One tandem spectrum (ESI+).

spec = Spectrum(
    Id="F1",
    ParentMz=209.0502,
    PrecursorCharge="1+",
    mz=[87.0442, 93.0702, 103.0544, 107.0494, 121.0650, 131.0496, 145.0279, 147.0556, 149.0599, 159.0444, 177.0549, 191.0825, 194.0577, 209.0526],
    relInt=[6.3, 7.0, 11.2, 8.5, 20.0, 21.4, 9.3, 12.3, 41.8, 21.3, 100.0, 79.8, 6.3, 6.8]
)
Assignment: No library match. Formula: undetermined. It comes off at 0.4 min.

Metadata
Source given for the study: Homo sapiens
Instrument: Q Exactive
Extract: ethanol
Setting: house
Material: surface swab
Data set: Homechem LCMS data
MassIVE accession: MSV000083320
